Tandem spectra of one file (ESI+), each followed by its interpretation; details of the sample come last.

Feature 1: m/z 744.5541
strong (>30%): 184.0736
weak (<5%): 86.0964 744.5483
C41H79NO8P+; most likely C41H78NO8P as [M+H]+. No structure assigned. Likely class: Glycerophospholipids.
Peaks: 184.0736 = C5H15NO4P+ | 744.5483 = C41H79NO8P+ (precursor)

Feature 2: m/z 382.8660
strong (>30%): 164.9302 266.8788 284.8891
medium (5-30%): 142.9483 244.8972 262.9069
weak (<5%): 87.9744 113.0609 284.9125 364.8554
Reads as inorganic or metal-containing ion.

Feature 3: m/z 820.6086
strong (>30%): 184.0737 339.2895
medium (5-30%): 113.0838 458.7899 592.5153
Probably PC 36:1;O2, C44H86NO10P, as [M+H]+.
Peaks: 184.0737 = C5H15NO4P+ | 339.2895 = C21H39O3+ | 592.5153 = C33H70NO7+

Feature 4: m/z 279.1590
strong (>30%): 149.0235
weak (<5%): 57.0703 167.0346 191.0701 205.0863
Tentatively MEHP, CCCCC(CC)COC(=O)c1ccccc1C(=O)O (C16H22O4, [M+H]+). Likely class: Benzene and substituted derivatives.
Chance of each structure for C16H22O4 [M+H]+: MEHP, CCCCC(CC)COC(=O)c1ccccc1C(=O)O (66%) | Octyl hydrogen phthalate, CCCCCCCCOC(=O)c1ccccc1C(=O)O (4%) | something else (30%)
Peaks: 57.0703 = C4H9+ | 149.0235 = C8H5O3+ (C8H18O lost)

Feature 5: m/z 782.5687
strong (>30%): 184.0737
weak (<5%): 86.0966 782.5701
Probably PC 36:4, C44H80NO8P, as [M+H]+.
Peaks: 184.0737 = C5H15NO4P+ | 782.5701 = C44H81NO8P+ (precursor)

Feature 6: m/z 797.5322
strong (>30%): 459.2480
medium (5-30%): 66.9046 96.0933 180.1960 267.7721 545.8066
Tentative composition C42H79NaO10P+. Likely class: Glycerophospholipids.
Peaks: 459.2480 = C21H41NaO7P+

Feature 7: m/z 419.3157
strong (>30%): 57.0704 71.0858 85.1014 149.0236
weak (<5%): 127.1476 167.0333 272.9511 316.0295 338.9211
Tentative formulas, best first: C26H43O4+ (score 0.86, explains 78%). If right, neutral C26H42O4, [M+H]+. Under C26H43O4+: assigned ions: 167.0333 C8H7O4+, 149.0236 C8H5O3+, 85.1014 C6H13+, 71.0858 C5H11+, 57.0704 C4H9+. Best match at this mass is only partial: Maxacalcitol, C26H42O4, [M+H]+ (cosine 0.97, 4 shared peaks). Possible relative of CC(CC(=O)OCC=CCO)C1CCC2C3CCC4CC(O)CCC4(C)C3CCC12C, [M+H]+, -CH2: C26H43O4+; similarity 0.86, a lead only.

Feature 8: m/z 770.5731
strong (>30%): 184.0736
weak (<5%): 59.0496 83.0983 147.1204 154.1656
Tentative composition C43H81NO8P+. Likely class: Glycerophospholipids.
Peaks: 184.0736 = C5H15NO4P+

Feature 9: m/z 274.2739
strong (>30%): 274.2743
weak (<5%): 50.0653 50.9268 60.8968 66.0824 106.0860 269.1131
Tentative composition C16H36NO2+. This scan alone may not settle the call.

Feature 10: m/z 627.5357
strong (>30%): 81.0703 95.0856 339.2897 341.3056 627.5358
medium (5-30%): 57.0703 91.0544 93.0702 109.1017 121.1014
C41H71O4+; most likely C41H72O5 as [M+H-H2O]+. No structure assigned.
Peaks: 57.0703 = C4H9+ | 81.0703 = C6H9+ | 91.0544 = C7H7+ | 93.0702 = C7H9+ | 95.0856 = C7H11+ | 109.1017 = C8H13+ | 121.1014 = C9H13+ | 339.2897 = C21H39O3+ | 341.3056 = C21H41O3+ | 627.5358 = C41H71O4+ (precursor)

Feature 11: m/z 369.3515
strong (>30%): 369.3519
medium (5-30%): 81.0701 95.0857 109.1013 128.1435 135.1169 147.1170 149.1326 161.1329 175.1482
Tentatively Cholesterol, CC(C)CCCC(C)C1CCC2C3CC=C4CC(O)CCC4(C)C3CCC12C (C27H46O, [M+H-H2O]+). Likely class: Steroids and steroid derivatives.
Chance of each structure for C27H46O [M+H-H2O]+: Cholesterol, CC(C)CCCC(C)C1CCC2C3CC=C4CC(O)CCC4(C)C3CCC12C (60%) | something else (40%)
Peaks: 81.0701 = C6H9+ | 95.0857 = C7H11+ | 109.1013 = C8H13+ | 135.1169 = C10H15+ | 147.1170 = C11H15+ | 149.1326 = C11H17+ | 161.1329 = C12H17+ | 175.1482 = C13H19+ (C14H26 lost) | 369.3519 = C27H45+ (precursor)

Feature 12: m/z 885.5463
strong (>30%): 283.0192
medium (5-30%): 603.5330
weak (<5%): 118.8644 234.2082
Probably PI 36:2, C45H83O13P, as [M+Na]+.
Peaks: 283.0192 = C6H13NaO9P+ | 603.5330 = C37H72NaO4+

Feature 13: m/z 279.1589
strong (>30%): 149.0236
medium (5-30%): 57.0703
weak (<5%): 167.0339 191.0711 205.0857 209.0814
[M+H]+ of C16H22O4; a weak lead is Dibutyl phthalate, CCCCOC(=O)c1ccccc1C(=O)OCCCC or something close to it.
Chance of each structure for C16H22O4 [M+H]+: Dibutyl phthalate, CCCCOC(=O)c1ccccc1C(=O)OCCCC (55%) | Diisobutyl phthalate, CC(C)COC(=O)c1ccccc1C(=O)OCC(C)C (11%) | something else (34%)
Peaks: 57.0703 = C4H9+ | 149.0236 = C8H5O3+ (C8H18O lost)

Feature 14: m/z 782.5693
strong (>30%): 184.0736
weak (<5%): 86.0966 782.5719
Probably PC 36:4, C44H80NO8P, as [M+H]+.
Peaks: 184.0736 = C5H15NO4P+ | 782.5719 = C44H81NO8P+ (precursor)

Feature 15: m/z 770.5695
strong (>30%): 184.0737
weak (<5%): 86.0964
Tentative composition C43H81NO8P+.
Peaks: 184.0737 = C5H15NO4P+

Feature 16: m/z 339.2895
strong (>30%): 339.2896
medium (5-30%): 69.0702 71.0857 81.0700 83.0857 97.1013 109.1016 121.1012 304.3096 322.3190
The ion is C21H39O3+. Likely class: Glycerolipids. Possibly formed in the source.
Peaks: 69.0702 = C5H9+ | 71.0857 = C5H11+ | 81.0700 = C6H9+ | 83.0857 = C6H11+ | 97.1013 = C7H13+ | 109.1016 = C8H13+ | 121.1012 = C9H13+ | 339.2896 = C21H39O3+ (precursor)

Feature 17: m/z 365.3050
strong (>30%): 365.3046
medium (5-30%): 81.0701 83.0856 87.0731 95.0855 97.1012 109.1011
The ion is C23H41O3+. This scan alone may not settle the call.
Peaks: 81.0701 = C6H9+ | 83.0856 = C6H11+ | 95.0855 = C7H11+ | 97.1012 = C7H13+ | 109.1011 = C8H13+ | 365.3046 = C23H41O3+ (precursor)

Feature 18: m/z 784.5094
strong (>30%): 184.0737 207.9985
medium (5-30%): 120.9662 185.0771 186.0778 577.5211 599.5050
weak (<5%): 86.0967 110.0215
Tentative composition C40H76NNaO10P+. Likely class: Glycerophospholipids.
Peaks: 207.9985 = C3H8NNaO6P+ | 577.5211 = C37H69O4+ | 599.5050 = C39H67O4+ (CH9NNaO6P lost)

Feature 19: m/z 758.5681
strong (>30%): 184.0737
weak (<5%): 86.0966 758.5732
Tentative composition C42H81NO8P+. Likely class: Glycerophospholipids.
Peaks: 184.0737 = C5H15NO4P+ | 758.5732 = C42H81NO8P+ (precursor)

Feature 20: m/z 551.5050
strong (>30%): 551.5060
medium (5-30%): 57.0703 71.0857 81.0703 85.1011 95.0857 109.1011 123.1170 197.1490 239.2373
Tentative composition C35H67O4+.
Peaks: 57.0703 = C4H9+ | 71.0857 = C5H11+ | 81.0703 = C6H9+ | 85.1011 = C6H13+ | 95.0857 = C7H11+ | 109.1011 = C8H13+ | 123.1170 = C9H15+ | 239.2373 = C16H31O+ | 551.5060 = C35H67O4+ (precursor)

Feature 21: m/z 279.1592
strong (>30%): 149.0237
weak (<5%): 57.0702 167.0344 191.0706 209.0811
Tentatively MEHP, CCCCC(CC)COC(=O)c1ccccc1C(=O)O (C16H22O4, [M+H]+).
Chance of each structure for C16H22O4 [M+H]+: MEHP, CCCCC(CC)COC(=O)c1ccccc1C(=O)O (66%) | Octyl hydrogen phthalate, CCCCCCCCOC(=O)c1ccccc1C(=O)O (4%) | something else (30%)
Peaks: 57.0702 = C4H9+ | 149.0237 = C8H5O3+ (C8H18O lost)

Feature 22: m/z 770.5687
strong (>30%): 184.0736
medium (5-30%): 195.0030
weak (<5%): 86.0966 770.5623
Tentative composition C43H81NO8P+.
Peaks: 184.0736 = C5H15NO4P+ | 770.5623 = C43H81NO8P+ (precursor)

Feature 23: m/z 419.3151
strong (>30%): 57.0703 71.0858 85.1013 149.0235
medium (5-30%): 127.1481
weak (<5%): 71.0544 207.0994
Tentative formulas, best first: C26H43O4+ (score 0.53, explains 91%). Under C26H43O4+: peaks explained: 149.0235 C8H5O3+, 127.1481 C9H19+, 85.1013 C6H13+, 71.0858 C5H11+, 57.0703 C4H9+. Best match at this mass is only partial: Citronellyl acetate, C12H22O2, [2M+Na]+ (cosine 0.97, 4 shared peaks).

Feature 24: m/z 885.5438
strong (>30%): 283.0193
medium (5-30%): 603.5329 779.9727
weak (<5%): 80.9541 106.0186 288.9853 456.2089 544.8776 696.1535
A weak lead: PI 36:2, C45H83O13P, [M+Na]+. This scan alone may not settle the call.
Peaks: 283.0193 = C6H13NaO9P+ | 603.5329 = C37H72NaO4+

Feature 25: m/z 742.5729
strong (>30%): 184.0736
Probably PC O-34:3, C42H80NO7P, as [M+H]+. This scan alone may not settle the call.
Peaks: 184.0736 = C5H15NO4P+

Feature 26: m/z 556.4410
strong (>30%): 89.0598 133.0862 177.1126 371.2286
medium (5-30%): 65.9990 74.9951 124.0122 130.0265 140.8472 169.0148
[M+NH4]+ of C28H58O9; probably Octaethylene glycol monododecyl ether, CCCCCCCCCCCCOCCOCCOCCOCCOCCOCCOCCOCCO or a near isomer.
Chance of each structure for C28H58O9 [M+NH4]+: Octaethylene glycol monododecyl ether, CCCCCCCCCCCCOCCOCCOCCOCCOCCOCCOCCOCCO (74%) | something else (26%)
Peaks: 89.0598 = C4H9O2+ | 133.0862 = C6H13O3+ | 177.1126 = C8H17O4+ | 371.2286 = C16H35O9+ (C12H27N lost)

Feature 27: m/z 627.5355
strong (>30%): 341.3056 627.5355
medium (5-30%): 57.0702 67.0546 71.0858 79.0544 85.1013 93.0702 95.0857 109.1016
Tentative composition C41H71O4+.
Peaks: 57.0702 = C4H9+ | 67.0546 = C5H7+ | 71.0858 = C5H11+ | 79.0544 = C6H7+ | 85.1013 = C6H13+ | 93.0702 = C7H9+ | 95.0857 = C7H11+ | 109.1016 = C8H13+ | 341.3056 = C21H41O3+ | 627.5355 = C41H71O4+ (precursor)

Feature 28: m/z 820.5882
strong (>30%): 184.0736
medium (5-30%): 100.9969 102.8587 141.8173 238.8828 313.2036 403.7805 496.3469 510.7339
Tentative composition C47H83NO8P+. Likely class: Glycerophospholipids.
Peaks: 184.0736 = C5H15NO4P+

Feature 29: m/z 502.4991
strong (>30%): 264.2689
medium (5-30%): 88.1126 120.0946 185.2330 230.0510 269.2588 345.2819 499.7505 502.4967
Tentative composition C34H64NO+.
Peaks: 88.1126 = C5H14N+ | 264.2689 = C18H34N+ | 502.4967 = C34H64NO+ (precursor)

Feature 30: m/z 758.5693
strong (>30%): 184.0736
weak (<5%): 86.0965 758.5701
Tentative composition C42H81NO8P+. Likely class: Glycerophospholipids.
Peaks: 184.0736 = C5H15NO4P+ | 758.5701 = C42H81NO8P+ (precursor)

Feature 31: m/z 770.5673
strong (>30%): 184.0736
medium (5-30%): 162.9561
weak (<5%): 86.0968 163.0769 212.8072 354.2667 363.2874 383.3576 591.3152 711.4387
Tentative composition C43H81NO8P+.
Peaks: 184.0736 = C5H15NO4P+

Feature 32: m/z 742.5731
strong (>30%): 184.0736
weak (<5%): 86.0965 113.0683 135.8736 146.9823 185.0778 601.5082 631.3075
C42H81NO7P+; most likely C42H80NO7P as [M+H]+. No structure assigned. Likely class: Glycerophospholipids.
Peaks: 184.0736 = C5H15NO4P+

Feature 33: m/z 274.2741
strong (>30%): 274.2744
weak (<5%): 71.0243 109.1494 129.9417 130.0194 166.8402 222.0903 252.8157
Tentative composition C16H36NO2+.

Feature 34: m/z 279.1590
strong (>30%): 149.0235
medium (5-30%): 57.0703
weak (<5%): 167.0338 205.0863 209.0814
C16H23O4+; most likely C16H22O4 as [M+H]+. No structure assigned.
Chance of each structure for C16H22O4 [M+H]+: Dibutyl phthalate, CCCCOC(=O)c1ccccc1C(=O)OCCCC (44%) | Octyl hydrogen phthalate, CCCCCCCCOC(=O)c1ccccc1C(=O)O (7%) | Diisobutyl phthalate, CC(C)COC(=O)c1ccccc1C(=O)OCC(C)C (5%) | Butyl isobutyl phthalate, CCCCOC(=O)c1ccccc1C(=O)OCC(C)C (4%) | something else (40%)
Peaks: 57.0703 = C4H9+ | 149.0235 = C8H5O3+ (C8H18O lost)

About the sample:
Sample origin: Homo sapiens
Instrument: Thermo Q Exactive Orbitrap
Material: LNCaP AI cells
Method: positive polarity, reversed-phase C18
Strain: LNCaP AI
Extract: butanol-methanol (1:1)
This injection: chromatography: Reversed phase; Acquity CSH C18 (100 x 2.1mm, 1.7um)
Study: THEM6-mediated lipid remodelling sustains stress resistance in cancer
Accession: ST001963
